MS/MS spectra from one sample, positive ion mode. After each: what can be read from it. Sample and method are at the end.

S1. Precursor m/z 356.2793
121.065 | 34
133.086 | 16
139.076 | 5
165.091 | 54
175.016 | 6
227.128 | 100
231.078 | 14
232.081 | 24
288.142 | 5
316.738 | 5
Tentative composition C20H38NO4+. This spectrum alone may not be enough to confirm it. Retention 873 s.
Peak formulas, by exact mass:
  121.065 C8H9O+
  139.076 C8H11O2+
  165.091 C10H13O2+ (C10H25NO2 lost)
  227.128 C12H19O4+ (C8H19N lost)

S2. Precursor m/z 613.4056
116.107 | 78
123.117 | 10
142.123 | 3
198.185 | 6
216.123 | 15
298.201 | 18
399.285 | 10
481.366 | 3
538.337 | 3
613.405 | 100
C32H57N2O9+; most likely C32H56N2O9 as [M+H]+. No structure assigned. Retention 867 s.
Peak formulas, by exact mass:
  116.107 C6H14NO+
  123.117 C9H15+
  198.185 C12H24NO+
  216.123 C10H18NO4+
  298.201 C16H28NO4+
  399.285 C21H39N2O5+
  613.405 C32H57N2O9+ precursor

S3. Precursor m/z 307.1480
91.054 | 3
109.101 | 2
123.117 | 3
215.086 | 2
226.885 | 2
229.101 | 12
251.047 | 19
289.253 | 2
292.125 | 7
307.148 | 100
Tentative composition C24H19+. This scan alone may not settle the call. Retention 900 s.

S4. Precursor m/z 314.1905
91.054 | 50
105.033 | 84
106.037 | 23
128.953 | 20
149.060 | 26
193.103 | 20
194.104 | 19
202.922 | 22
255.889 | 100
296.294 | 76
Fragments with one fitting formula: 91.054 C7H7+. Possible markers: 91.054 (benzyl or tropylium). Retention 875 s.

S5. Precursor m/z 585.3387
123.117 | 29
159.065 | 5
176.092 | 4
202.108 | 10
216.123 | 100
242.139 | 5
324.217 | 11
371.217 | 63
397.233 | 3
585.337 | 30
Ranked ion formulas (unconfirmed): C29H49N2O10+, score 0.66. Under C29H49N2O10+: fragment formulas: 371.217 C18H31N2O6+, 324.217 C18H30NO4+, 242.139 C12H20NO4+, 216.123 C10H18NO4+, 202.108 C9H16NO4+, 176.092 C7H14NO4+, 159.065 C7H11O4+, 123.117 C9H15+. Retention 858 s.

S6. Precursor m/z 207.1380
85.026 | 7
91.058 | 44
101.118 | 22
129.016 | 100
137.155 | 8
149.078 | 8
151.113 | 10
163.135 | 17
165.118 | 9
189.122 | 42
Ion formula C13H19O2+; adduct and structure open. This scan alone may not settle the call. Much of the strong signal is not assigned to this ion. Retention 873 s.

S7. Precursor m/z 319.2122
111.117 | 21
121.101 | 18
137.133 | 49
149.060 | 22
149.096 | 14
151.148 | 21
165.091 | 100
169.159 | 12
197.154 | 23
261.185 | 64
Fragments with one fitting formula: 169.159 C11H21O+, 151.148 C11H19+, 137.133 C10H17+, 111.117 C8H15+. Retention 863 s.

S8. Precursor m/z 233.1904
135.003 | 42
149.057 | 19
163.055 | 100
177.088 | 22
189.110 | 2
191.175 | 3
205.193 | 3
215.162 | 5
Ion formula C16H25O+; adduct and structure open. This scan alone may not settle the call. Much of the strong signal is not assigned to this ion. Retention 881 s.

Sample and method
Species: Homo sapiens
MS platform: LTQ Orbitrap Velos
Study design: Primary human lung fibroblasts were infected with recombinant MERS coronavirus (icMERS-CoV) or mock-infected, and cells were collected over a 0 to 48 h time course for lipidomics. The design compares infected with time-matched mock cells, with five replicates per condition.
Treatment: icMERS-CoV infection
Method: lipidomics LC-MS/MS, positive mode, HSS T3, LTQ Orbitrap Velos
Material: primary lung fibroblasts
Time: 36 h
Title: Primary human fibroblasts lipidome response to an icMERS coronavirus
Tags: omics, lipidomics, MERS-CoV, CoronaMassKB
